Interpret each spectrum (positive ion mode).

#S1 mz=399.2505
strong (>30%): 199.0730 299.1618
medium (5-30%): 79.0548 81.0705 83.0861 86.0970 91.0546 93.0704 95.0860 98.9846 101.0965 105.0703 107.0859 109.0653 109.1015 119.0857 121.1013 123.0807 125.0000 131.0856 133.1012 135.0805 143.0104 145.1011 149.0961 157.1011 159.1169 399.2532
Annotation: By mass alone: 159.1169 C12H15+, 157.1011 C12H13+, 149.0961 C10H13O+, 123.0807 C8H11O+, 119.0857 C9H11+, 109.1015 C8H13+, 109.0653 C7H9O+, 107.0859 C8H11+, 105.0703 C8H9+, 101.0965 C6H13O+, 95.0860 C7H11+, 93.0704 C7H9+, 91.0546 C7H7+, 86.0970 C5H12N+, 79.0548 C6H7+. It comes off at 10.5 min.

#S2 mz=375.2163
strong (>30%): 167.0704 [C9H11O3+] 227.1066 [C15H15O2+ (loss of C7H16O3)] 255.1014 287.1276 [C17H19O4+ (loss of C5H12O)] 311.1641 [C20H23O3+ (loss of C2H8O2)] 343.1902 [C21H27O4+ (loss of CH4O)] 375.2146 [C22H31O5+ precursor]
medium (5-30%): 79.0548 [C6H7+] 81.0704 [C6H9+] 91.0547 [C7H7+] 93.0704 [C7H9+] 95.0860 [C7H11+] 105.0702 [C8H9+] 107.0859 [C8H11+] 109.0651 [C7H9O+] 109.1015 [C8H13+] 119.0858 [C9H11+] 121.1014 131.0857 133.1012 137.0960 [C9H13O+] 143.0854 [C11H11+] 145.1012 157.1011 [C12H13+] 159.1167 [C12H15+] 185.0960 [C13H13O+ (loss of C9H18O4)] 199.1117 [C14H15O+ (loss of C8H16O4)] 269.1535 [C18H21O2+ (loss of C4H10O3)]
Annotation: Ion C22H31O5+, likely [M+H]+ of C22H30O5; structure open. Estimated probability 0.84. It comes off at 10.3 min.

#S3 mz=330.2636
strong (>30%): 76.0399 [C2H6NO2+] 169.1044
medium (5-30%): 81.0704 [C6H9+] 83.0860 [C6H11+] 93.0703 [C7H9+] 95.0859 [C7H11+] 97.1016 [C7H13+] 107.0858 [C8H11+] 109.1014 [C8H13+] 121.1013 123.1169 [C9H15+] 135.1168 [C10H15+ (loss of C8H21NO4)] 149.1324 [C11H17+ (loss of C7H19NO4)] 219.2105 [C16H27+ (loss of C2H9NO4)] 229.1255 237.2210 [C16H29O+ (loss of C2H7NO3)] 312.2530 [C18H34NO3+ (loss of H2O)]
weak (<5%): 79.0548 [C6H7+] 97.0652 [C6H9O+] 111.0807 111.1171 [C8H15+] 137.1324 163.1480 186.1310 246.1521 266.2477 270.1881 330.2601
Annotation: [M+H]+ of C18H35NO4; a weak lead is 3-hydroxyhexadecanoyl glycine, CCCCCCCCCCCCCC(O)CC(=O)NCC(=O)O or something close to it. Estimated probability 0.60. It comes off at 10.4 min.
Candidates for C18H35NO4 [M+H]+, with the chance of each: 3-hydroxyhexadecanoyl glycine, CCCCCCCCCCCCCC(O)CC(=O)NCC(=O)O, p=0.60 | CCCCCCCCCC(O)CCCCCC(=O)NCC(=O)O (in silico), p=0.03 | not listed, p=0.37

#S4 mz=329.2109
strong (>30%): 268.2633 311.1638 329.2112 [C21H29O3+ precursor]
medium (5-30%): 79.0548 [C6H7+] 81.0705 [C6H9+] 91.0547 [C7H7+] 93.0703 [C7H9+] 95.0860 [C7H11+] 105.0702 [C8H9+] 107.0859 [C8H11+] 109.0651 [C7H9O+] 109.1014 [C8H13+] 119.0857 [C9H11+] 121.0649 [C8H9O+] 121.1013 131.0856 133.1011 143.0854 [C11H11+ (loss of C10H18O3)] 145.1011 147.0804 [C10H11O+ (loss of C11H18O2)] 149.0961 [C10H13O+ (loss of C11H16O2)] 157.1011 [C12H13+ (loss of C9H16O3)] 169.1010 [C13H13+ (loss of C8H16O3)] 171.1165 [C13H15+ (loss of C8H14O3)] 173.0960 [C12H13O+ (loss of C9H16O2)] 213.1272 [C15H17O+ (loss of C6H12O2)] 269.1535 [C18H21O2+ (loss of C3H8O)] 297.1858 [C20H25O2+ (loss of CH4O)]
Annotation: Ion C21H29O3+, likely [M+H]+ of C21H28O3; structure open. Estimated probability 0.84. It comes off at 9.8 min.
Candidates for C21H28O3 [M+H]+, with the chance of each: C=CC1(C)C2C(=O)C=C3C(C)(CCC(=O)OC)C(C(=C)C)CCC321, p=0.15 | C=CC1(C)C=C2CCC(C(=C)C)C(C)(CCC(=O)OC)C2=CC1=O, p=0.05 | C=CC12C=C(C)C(=O)C=C1C(C)(CCC(=O)OC)C(C(=C)C)CC2, p=0.05 | 5-methoxycembra-1E,3E,7E,11Z,15-pentaen-20,10-olide, C=C(C)C1=CC=C(C)C(OC)CC=C(C)CC2C=C(CC1)C(=O)O2, p=0.03 | not listed, p=0.72

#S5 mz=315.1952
strong (>30%): 81.0705 [C6H9+] 91.0547 [C7H7+] 93.0704 [C7H9+] 95.0860 [C7H11+] 105.0702 [C8H9+] 107.0858 [C8H11+] 109.0651 [C7H9O+] 109.1015 [C8H13+] 119.0857 [C9H11+ (loss of C11H16O3)] 121.1013 131.0856 133.1012 135.0805 143.0855 [C11H11+ (loss of C9H16O3)] 145.1012 149.0961 [C10H13O+ (loss of C10H14O2)] 157.1012 [C12H13+ (loss of C8H14O3)] 159.0805 [C11H11O+ (loss of C9H16O2)] 173.0961 [C12H13O+ (loss of C8H14O2)] 185.0598 [C12H9O2+ (loss of C8H18O)] 199.1117 [C14H15O+ (loss of C6H12O2)] 213.1273 [C15H17O+ (loss of C5H10O2)] 215.1066 [C14H15O2+ (loss of C6H12O)] 241.1222 [C16H17O2+ (loss of C4H10O)] 255.1379 [C17H19O2+ (loss of C3H8O)] 283.1330 297.1843 [C20H25O2+ (loss of H2O)] 315.1952 [C20H27O3+ precursor]
Annotation: Composition C20H27O3+; not identified further. Estimated probability 1.00. It comes off at 10.0 min.

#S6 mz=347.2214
strong (>30%): 79.0548 [C6H7+] 81.0705 [C6H9+] 91.0547 [C7H7+] 93.0703 [C7H9+] 95.0496 [C6H7O+] 95.0860 [C7H11+] 97.0652 [C6H9O+] 105.0702 [C8H9+] 107.0858 [C8H11+] 109.0651 [C7H9O+] 109.1015 [C8H13+] 119.0857 [C9H11+] 121.1014 131.0856 133.1012 135.0805 139.0754 [C8H11O2+] 143.0855 [C11H11+] 145.1012 147.0805 [C10H11O+] 149.0961 [C10H13O+ (loss of C11H18O3)] 157.1010 [C12H13+ (loss of C9H18O4)] 347.2214 [C21H31O4+ precursor]
medium (5-30%): 121.0649 [C8H9O+] 123.0805 [C8H11O+] 161.0959 [C11H13O+ (loss of C10H18O3)] 287.1643 [C18H23O3+ (loss of C3H8O)] 329.2114 [C21H29O3+ (loss of H2O)]
Annotation: Ion C21H31O4+, likely [M+H]+ of C21H30O4; structure open. Estimated probability 0.83. It comes off at 9.9 min.

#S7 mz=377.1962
strong (>30%): 303.1589 [C18H23O4+ (loss of C3H6O2)] 345.1695 [C20H25O5+ (loss of CH4O)]
medium (5-30%): 81.0705 [C6H9+] 83.0861 [C6H11+] 91.0548 [C7H7+] 93.0705 [C7H9+] 95.0861 [C7H11+] 105.0702 [C8H9+] 107.0860 [C8H11+] 109.0652 [C7H9O+] 109.1016 [C8H13+] 119.0858 [C9H11+] 121.0651 [C8H9O+] 121.1014 123.0807 [C8H11O+] 131.0856 133.1012 135.0805 145.1012 149.0598 [C9H9O2+] 149.0961 [C10H13O+] 161.0961 [C11H13O+] 163.0754 [C10H11O2+] 191.0702 [C11H11O3+ (loss of C10H18O3)] 245.1164 [C15H17O3+ (loss of C6H12O3)] 261.1482 [C16H21O3+ (loss of C5H8O3)] 285.1483 [C18H21O3+ (loss of C3H8O3)] 377.1936 [C21H29O6+ precursor]
Annotation: Ion C21H29O6+, likely [M+H]+ of C21H28O6; structure open. Estimated probability 0.84. It comes off at 9.8 min.

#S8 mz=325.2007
strong (>30%): 209.1171 [C12H17O3+ (loss of C6H12O2)] 237.1119 [C13H17O4+ (loss of C5H12O)]
medium (5-30%): 111.0443 [C6H7O2+] 153.0546 [C8H9O3+ (loss of C10H20O2)] 181.0494 [C9H9O4+ (loss of C9H20O)] 191.1065 [C12H15O2+ (loss of C6H14O3)] 269.1380 [C14H21O5+ (loss of C4H8)] 293.1755 [C17H25O4+ (loss of CH4O)]
weak (<5%): 81.0704 93.0703 95.0859 105.0701 107.0859 109.1014 115.0392 119.0857 121.1013 125.0598 131.0855 133.1012 145.1012 149.0961 163.0387 163.1115 181.1221 219.1011 251.1254 325.2049 [C18H29O5+ precursor]
Annotation: Ion C18H29O5+, likely [M+H]+ of C18H28O5; structure open. Estimated probability 0.84. It comes off at 10.0 min.

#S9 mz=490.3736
strong (>30%): 104.1073 [C5H14NO+] 490.3736 [C26H52NO7+ precursor]
medium (5-30%): 132.1019 [C6H14NO2+] 178.1073 [C7H16NO4+]
weak (<5%): 86.0969 [C5H12N+]
Annotation: Likely LDGCC 16:0, CCCCCCCCCCCCCCCC(=O)OCC(O)COC(OCC[N+](C)(C)C)C(=O)[O-] or a close isomer (C26H51NO7, [M+H]+). Estimated probability 0.84. It comes off at 10.3 min.
Candidates for C26H51NO7 [M+H]+, with the chance of each: LDGCC 16:0, CCCCCCCCCCCCCCCC(=O)OCC(O)COC(OCC[N+](C)(C)C)C(=O)[O-], p=0.84 | not listed, p=0.16

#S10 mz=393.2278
strong (>30%): 191.0703 [C11H11O3+] 231.1014 [C14H15O3+ (loss of C8H18O3)] 273.1121 329.1746 [C20H25O4+ (loss of C2H8O2)] 361.2006 [C21H29O5+ (loss of CH4O)]
medium (5-30%): 79.0549 [C6H7+] 81.0705 [C6H9+] 91.0547 [C7H7+] 93.0703 [C7H9+] 95.0860 [C7H11+] 105.0702 [C8H9+] 107.0859 [C8H11+] 109.0652 [C7H9O+] 109.1015 [C8H13+] 119.0858 [C9H11+] 121.1014 131.0856 133.1013 143.0849 [C11H11+] 145.1011 149.0598 [C9H9O2+] 157.1012 [C12H13+] 163.1118 [C11H15O+] 217.1222 [C14H17O2+ (loss of C8H16O4)] 219.0652 [C12H11O4+ (loss of C10H22O2)] 269.1534 287.1637 [C18H23O3+ (loss of C4H10O3)] 311.1642 [C20H23O3+ (loss of C2H10O3)]
Annotation: Ion C22H33O6+, likely [M+H]+ of C22H32O6; structure open. Estimated probability 0.80. It comes off at 10.3 min.

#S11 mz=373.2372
strong (>30%): 79.0548 [C6H7+] 81.0705 [C6H9+] 91.0547 [C7H7+] 93.0704 [C7H9+] 95.0496 [C6H7O+] 95.0861 [C7H11+] 105.0703 [C8H9+] 107.0859 [C8H11+] 109.0652 [C7H9O+] 109.1015 [C8H13+] 117.0701 [C9H9+] 119.0858 [C9H11+] 121.1014 123.0807 [C8H11O+] 129.0701 [C10H9+] 131.0857 133.1013 135.0805 143.0856 [C11H11+] 145.1012 147.0805 [C10H11O+] 147.1168 [C11H15+] 149.0962 [C10H13O+] 157.1012 [C12H13+] 159.1168 [C12H15+] 169.1010 [C13H13+] 171.1167 [C13H15+] 373.2383 [C23H33O4+ precursor]
Annotation: [M+H]+ of C23H32O4; a weak lead is Prorenoate, CC12CCC(=O)C=C1C1CC1C1C2CCC2(C)C1CCC2(O)CCC(=O)O or something close to it. Estimated probability 0.50. It comes off at 10.0 min.
Candidates for C23H32O4 [M+H]+, with the chance of each: Prorenoate, CC12CCC(=O)C=C1C1CC1C1C2CCC2(C)C1CCC2(O)CCC(=O)O, p=0.16 | CCC=CCC(O)C=CC=CCC=CC=CC(C=O)CC=CCCOC=O, p=0.06 | not listed, p=0.78

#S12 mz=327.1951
strong (>30%): 79.0548 [C6H7+] 81.0705 [C6H9+] 91.0547 [C7H7+] 93.0703 [C7H9+] 105.0702 [C8H9+] 107.0858 [C8H11+] 119.0857 [C9H11+] 133.1012 147.0804 [C10H11O+ (loss of C11H16O2)] 211.1117 [C15H15O+ (loss of C6H12O2)] 253.1586 [C18H21O+ (loss of C3H6O2)] 267.1741 [C19H23O+ (loss of C2H4O2)] 295.1678 327.1951 [C21H27O3+ precursor]
medium (5-30%): 95.0860 [C7H11+] 117.0701 [C9H9+] 121.1013 129.0700 [C10H9+ (loss of C11H18O3)] 131.0856 135.0805 137.0960 [C9H13O+ (loss of C12H14O2)] 143.0855 [C11H11+ (loss of C10H16O3)] 145.1012 155.0855 [C12H11+ (loss of C9H16O3)] 157.1011 [C12H13+ (loss of C9H14O3)] 169.1011 [C13H13+ (loss of C8H14O3)] 171.1167 [C13H15+ (loss of C8H12O3)] 197.0961 [C14H13O+ (loss of C7H14O2)]
Annotation: Composition C21H27O3+; not identified further. Estimated probability 0.95. It comes off at 10.3 min.

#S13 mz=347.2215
strong (>30%): 79.0549 [C6H7+] 81.0704 [C6H9+] 91.0547 [C7H7+] 93.0703 [C7H9+] 95.0496 [C6H7O+] 95.0859 [C7H11+] 97.0652 [C6H9O+] 105.0702 [C8H9+] 107.0858 [C8H11+] 109.0651 [C7H9O+] 109.1014 [C8H13+] 119.0857 [C9H11+] 121.1014 123.0806 [C8H11O+] 131.0856 133.1012 135.0806 139.0753 [C8H11O2+] 145.1011 147.0803 [C10H11O+] 149.0960 [C10H13O+ (loss of C11H18O3)] 157.1011 [C12H13+ (loss of C9H18O4)] 265.1077 297.1850 [C20H25O2+ (loss of CH6O2)] 315.1586 315.1956 [C20H27O3+ (loss of CH4O)] 329.2109 [C21H29O3+ (loss of H2O)] 347.2217 [C21H31O4+ precursor]
Annotation: Ion C21H31O4+, likely [M+H]+ of C21H30O4; structure open. Estimated probability 0.83. It comes off at 10.2 min.

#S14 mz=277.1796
strong (>30%): 121.1013 161.0960 [C11H13O+ (loss of C6H12O2)] 203.1066 [C13H15O2+ (loss of C4H10O)] 217.1585 [C15H21O+ (loss of C2H4O2)] 221.1169 [C13H17O3+ (loss of C4H8)] 234.1401 245.1534 [C16H21O2+ (loss of CH4O)] 249.1636
medium (5-30%): 81.0704 [C6H9+ (loss of C11H16O3)] 91.0547 [C7H7+ (loss of C10H18O3)] 93.0704 [C7H9+ (loss of C10H16O3)] 95.0860 [C7H11+ (loss of C10H14O3)] 105.0702 [C8H9+ (loss of C9H16O3)] 107.0858 [C8H11+ (loss of C9H14O3)] 119.0857 [C9H11+ (loss of C8H14O3)] 133.1011 143.0855 [C11H11+ (loss of C6H14O3)] 147.1168 [C11H15+ (loss of C6H10O3)] 157.1012 [C12H13+ (loss of C5H12O3)] 165.0547 [C9H9O3+ (loss of C8H16)] 175.1118 [C12H15O+ (loss of C5H10O2)] 185.1324 [C14H17+ (loss of C3H8O3)] 199.1481 [C15H19+ (loss of C2H6O3)] 203.1430 [C14H19O+ (loss of C3H6O2)] 207.1172 [C16H15+ (loss of CH10O3)] 219.1168 262.1352 277.1805 [C17H25O3+ precursor]
Annotation: Composition C17H25O3+; not identified further. Estimated probability 1.00. It comes off at 10.3 min.

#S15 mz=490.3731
strong (>30%): 104.1073 [C5H14NO+] 490.3734 [C26H52NO7+ precursor]
medium (5-30%): 132.1019 [C6H14NO2+]
weak (<5%): 86.0969
Annotation: Likely LDGCC 16:0, CCCCCCCCCCCCCCCC(=O)OCC(O)COC(OCC[N+](C)(C)C)C(=O)[O-] or a close isomer (C26H51NO7, [M+H]+). Estimated probability 0.84. It comes off at 10.4 min.
Candidates for C26H51NO7 [M+H]+, with the chance of each: LDGCC 16:0, CCCCCCCCCCCCCCCC(=O)OCC(O)COC(OCC[N+](C)(C)C)C(=O)[O-], p=0.84 | not listed, p=0.16

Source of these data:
Source given for the study: environmental samples
MS platform: Q Exactive
This injection: material: seawater dissolved organic matter; method: positive mode; extract: PPL solid-phase extraction
Dataset: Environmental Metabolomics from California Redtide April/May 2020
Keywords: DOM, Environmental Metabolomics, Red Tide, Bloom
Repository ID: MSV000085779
